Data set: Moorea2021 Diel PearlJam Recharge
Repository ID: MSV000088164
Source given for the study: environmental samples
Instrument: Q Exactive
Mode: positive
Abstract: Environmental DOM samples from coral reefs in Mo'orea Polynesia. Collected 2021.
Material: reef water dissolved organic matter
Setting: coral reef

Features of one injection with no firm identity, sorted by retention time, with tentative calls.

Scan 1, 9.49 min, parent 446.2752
112.112 3
128.071 11
149.024 4 C8H5O3+
156.102 100 C8H14NO2+
193.050 8 C10H9O4+
212.165 12 C12H22NO2+
237.076 4 C12H13O5+
281.102 55
346.222 4 C17H32NO6+
The ion is C22H40NO8+. This scan alone may not settle the call.

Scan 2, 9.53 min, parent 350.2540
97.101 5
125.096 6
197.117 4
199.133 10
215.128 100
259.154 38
The ion is C17H36NO6+. Some main peaks are unassigned, so the spectrum may be mixed.

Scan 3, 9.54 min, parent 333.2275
81.070 8 C6H9+
83.086 6 C6H11+
93.070 7 C7H9+
95.086 10 C7H11+
97.101 11 C7H13+
98.984 57
100.989 5
107.086 10 C8H11+
109.101 8 C8H13+
119.086 5 C9H11+
121.101 7 C9H13+
125.096 12 C8H13O+
129.091 19 C7H13O2+
133.101 5 C10H13+
145.101 6 C11H13+
163.148 10 C12H19+
173.133 10 C13H17+
176.989 9
181.159 5 C12H21O+
187.097 7 C9H15O4+
197.117 6
199.133 12 C11H19O3+
215.128 100 C11H19O4+
245.174 5
259.154 28 C13H23O5+ (loss of C4H10O)
259.190 7 C14H27O4+ (loss of C3H6O2)
297.185 5
315.196 10
C17H33O6+; most likely C17H32O6 as [M+H]+. No structure assigned.

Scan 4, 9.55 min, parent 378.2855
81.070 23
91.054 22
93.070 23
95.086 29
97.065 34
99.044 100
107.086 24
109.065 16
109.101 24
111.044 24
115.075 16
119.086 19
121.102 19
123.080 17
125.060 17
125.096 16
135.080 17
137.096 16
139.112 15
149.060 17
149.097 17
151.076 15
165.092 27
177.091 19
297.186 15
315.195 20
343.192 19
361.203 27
Formula candidates: C19H40NO6+ 0.72. If C19H40NO6+: assigned ions: 177.091 C11H13O2+, 165.092 C10H13O2+, 151.076 C9H11O2+, 149.097 C10H13O+, 149.060 C9H9O2+, 139.112 C9H15O+, 137.096 C9H13O+, 135.080 C9H11O+, 125.096 C8H13O+, 125.060 C7H9O2+, 123.080 C8H11O+, 121.102 C9H13+, 119.086 C9H11+, 115.075 C6H11O2+, 111.044 C6H7O2+, 109.101 C8H13+, 109.065 C7H9O+, 107.086 C8H11+, 99.044 C5H7O2+, 97.065 C6H9O+, 95.086 C7H11+, 93.070 C7H9+, 91.054 C7H7+, 81.070 C6H9+. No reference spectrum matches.

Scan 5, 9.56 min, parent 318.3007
85.065 8 C5H9O+
113.060 100 C6H9O2+
149.096 3
177.091 3
191.143 3
209.118 4
209.154 9
237.112 3
269.140 5
269.176 6
270.280 13 C17H36NO+ (loss of CH4O2)
301.183 5
318.302 40 C18H40NO3+ precursor
Ion formula probably C18H40NO3+.

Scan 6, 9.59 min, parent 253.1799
81.070 5 C6H9+
91.054 4
93.070 4
95.049 7 C6H7O+
95.086 7 C7H11+
98.984 15
105.034 89 C7H5O+
107.086 7 C8H11+
109.101 6 C8H13+
119.086 4 C9H11+
121.101 6 C9H13+
123.081 4
131.107 4
133.101 5 C10H13+
137.096 3
147.117 4
153.091 5 C9H13O2+
163.076 100
165.128 4 C11H17O+ (loss of C4H8O2)
175.149 4
179.107 3
189.164 5 C14H21+ (loss of CH2O2 + H2O)
197.117 22 C11H17O3+ (loss of C4H8)
207.174 3
225.149 28 C13H21O3+ (loss of C2H4)
235.112 7
235.170 10 C15H23O2+ (loss of H2O)
253.182 12 C15H25O3+ precursor
C15H25O3+; most likely C15H24O3 as [M+H]+. No structure assigned.

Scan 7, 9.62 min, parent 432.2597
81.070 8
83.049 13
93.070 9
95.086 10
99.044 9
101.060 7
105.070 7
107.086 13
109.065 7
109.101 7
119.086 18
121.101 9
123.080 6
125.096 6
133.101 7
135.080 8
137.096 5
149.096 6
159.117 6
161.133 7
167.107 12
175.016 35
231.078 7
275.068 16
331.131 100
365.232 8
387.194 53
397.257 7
Ion formula probably C21H38NO8+. This ion alone may not settle the call. Some main peaks are unassigned, so the spectrum may be mixed.

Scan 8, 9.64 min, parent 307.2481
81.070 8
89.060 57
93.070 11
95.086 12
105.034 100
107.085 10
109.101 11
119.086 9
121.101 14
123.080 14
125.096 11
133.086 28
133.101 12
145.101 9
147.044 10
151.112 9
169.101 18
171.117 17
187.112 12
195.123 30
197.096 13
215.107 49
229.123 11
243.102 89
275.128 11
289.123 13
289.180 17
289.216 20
C16H35O5+; most likely C16H34O5 as [M+H]+. No structure assigned.

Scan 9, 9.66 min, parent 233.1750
101.060 100 C5H9O2+
115.076 57 C6H11O2+
157.122 5 C9H17O2+ (loss of C3H8O2)
192.139 4
215.144 7
C12H25O4+; most likely C12H24O4 as [M+H]+. No structure assigned.

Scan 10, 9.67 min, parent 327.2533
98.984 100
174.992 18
The ion is C19H35O4+. This scan alone may not settle the call. Some main peaks are unassigned, so the spectrum may be mixed.

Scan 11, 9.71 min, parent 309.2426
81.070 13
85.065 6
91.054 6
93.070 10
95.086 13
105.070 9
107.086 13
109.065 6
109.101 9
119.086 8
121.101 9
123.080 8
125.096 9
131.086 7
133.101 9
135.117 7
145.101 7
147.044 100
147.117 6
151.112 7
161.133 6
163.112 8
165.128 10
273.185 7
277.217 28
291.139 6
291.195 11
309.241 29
The ion is C19H33O3+.

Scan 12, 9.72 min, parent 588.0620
98.984 6
125.000 100
155.070 6 C8H11O3+
169.026 65
193.049 3
201.008 6
237.076 4 C12H13O5+
245.034 19
267.003 9
281.102 7
321.042 6
343.011 8
409.149 4
419.019 10
453.176 3
495.027 9
571.035 6 C16H33Cl4O9P2+ (loss of NH3)
Ion formula probably C16H36Cl4NO9P2+.
Structure candidates for C16H32Cl4O9P2 [M+NH4]+, most likely first: CC(Cl)COP(=O)(OCCOCCOP(=O)(OCC(C)Cl)OCC(C)Cl)OCC(C)Cl: 18%; CC(CCl)OP(=O)(OCCOCCOP(=O)(OC(C)CCl)OC(C)CCl)OC(C)CCl: 13%; other: 69%

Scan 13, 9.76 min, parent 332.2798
81.070 4 C6H9+
83.086 16 C6H11+
88.076 4
93.070 12 C7H9+
95.086 38 C7H11+
97.065 9 C6H9O+
97.101 5 C7H13+
107.071 4
107.086 29 C8H11+
109.101 26 C8H13+
111.081 3
119.086 5 C9H11+
121.101 24 C9H13+
122.081 3
123.117 4
125.096 12 C8H13O+
135.117 100 C10H15+
143.107 21 C8H15O2+
149.133 13 C11H17+
151.148 3
153.128 25 C10H17O+
191.180 38
209.190 8
284.295 19
315.199 5
C18H38NO4+; most likely C18H34O4 as [M+NH4]+. No structure assigned.
Structure candidates for C18H34O4 [M+NH4]+, most likely first: CC(C)CC(C)(C#CC(C)(CC(C)C)OCCO)OCCO: 29%; other: 71%

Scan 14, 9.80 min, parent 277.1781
81.070 10 C6H9+
93.070 11 C7H9+
95.086 13 C7H11+
105.070 8 C8H9+
107.086 11 C8H11+
109.101 12 C8H13+
119.086 9 C9H11+
121.101 12 C9H13+
123.081 17 C8H11O+
131.086 10 C10H11+
133.101 9 C10H13+
135.117 7 C10H15+
145.102 9 C11H13+
147.117 7 C11H15+
149.097 8 C10H13O+
157.050 7
157.101 9 C12H13+
159.117 8 C12H15+
161.096 7
171.117 8 C13H15+
173.133 7 C13H17+
189.074 14
217.159 11 C15H21O+ (loss of H5NaO2)
231.175 10
245.118 7
259.170 29
259.205 9
277.178 100 C15H26NaO3+ precursor
C15H26NaO3+; most likely C15H26O3 as [M+Na]+. No structure assigned. This ion alone may not settle the call.

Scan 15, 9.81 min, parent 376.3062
81.070 6 C6H9+
83.086 15 C6H11+
89.060 28
93.070 14 C7H9+
95.086 35 C7H11+
97.065 9 C6H9O+
97.101 4 C7H13+
99.044 10 C5H7O2+
105.070 4 C8H9+
107.086 30 C8H11+
109.101 23 C8H13+
111.081 4 C7H11O+
119.086 6 C9H11+
121.101 26 C9H13+
123.117 5 C9H15+
125.096 7 C8H13O+
127.075 4 C7H11O2+
131.071 14 C6H11O3+
133.086 17
133.101 4 C10H13+
135.117 100 C10H15+
149.133 12 C11H17+
151.076 6 C9H11O2+
151.097 56 C6H15O4+
153.128 21 C10H17O+
191.180 29 C14H23+
209.191 7
376.307 6 C20H42NO5+ precursor
C20H42NO5+; most likely C20H38O5 as [M+NH4]+. No structure assigned.

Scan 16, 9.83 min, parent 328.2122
81.070 17 C6H9+
93.070 26 C7H9+
95.086 29 C7H11+
98.984 55
99.044 21 C5H7O2+
105.070 14 C8H9+
107.085 15 C8H11+
109.065 10 C7H9O+
109.101 20 C8H13+
119.086 13 C9H11+
121.101 12 C9H13+
125.096 11 C8H13O+
127.075 11 C7H11O2+
131.085 17 C10H11+
133.101 21 C10H13+
135.117 12 C10H15+
137.096 10 C9H13O+
151.112 17 C10H15O+
199.060 22 C9H11O5+
203.179 9 C15H23+
209.117 23 C12H17O3+
255.123 25 C13H19O5+ (loss of C4H11N)
265.181 48 C16H25O3+ (loss of CH5NO2)
275.201 22
293.211 36
310.183 25
311.188 100
311.221 11
C17H30NO5+; most likely C17H26O5 as [M+NH4]+. No structure assigned.

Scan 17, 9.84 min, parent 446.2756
81.070 11 C6H9+
93.070 14 C7H9+
95.049 12 C6H7O+
95.086 20 C7H11+
99.044 16 C5H7O2+
105.070 10 C8H9+
107.086 16 C8H11+
109.065 10 C7H9O+
109.101 13 C8H13+
119.086 15 C9H11+
121.101 10 C9H13+
133.101 15 C10H13+
135.117 14 C10H15+
137.096 9 C9H13O+
149.024 19 C8H5O3+
149.096 8 C10H13O+
153.091 10 C9H13O2+
161.133 14 C12H17+
181.122 18 C11H17O2+
193.049 14 C10H9O4+
193.159 8 C13H21O+
221.153 15 C14H21O2+
239.164 23 C14H23O3+
257.176 10 C14H25O4+
341.066 16
385.092 35
410.260 55
429.118 100
Ion formula probably C22H40NO8+. This ion alone may not settle the call.

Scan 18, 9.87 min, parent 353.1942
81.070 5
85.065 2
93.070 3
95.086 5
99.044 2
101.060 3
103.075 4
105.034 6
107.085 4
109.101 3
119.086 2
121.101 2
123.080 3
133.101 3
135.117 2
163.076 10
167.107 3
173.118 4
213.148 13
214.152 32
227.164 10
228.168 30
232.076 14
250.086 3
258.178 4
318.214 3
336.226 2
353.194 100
Ion formula probably C17H30NaO6+. This ion alone may not settle the call.

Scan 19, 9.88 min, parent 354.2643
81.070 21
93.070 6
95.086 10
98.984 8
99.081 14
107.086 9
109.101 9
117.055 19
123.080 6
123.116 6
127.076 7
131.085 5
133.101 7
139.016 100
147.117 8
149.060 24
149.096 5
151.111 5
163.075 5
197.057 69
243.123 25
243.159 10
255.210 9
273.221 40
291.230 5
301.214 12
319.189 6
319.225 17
C20H36NO4+; most likely C20H32O4 as [M+NH4]+. No structure assigned.
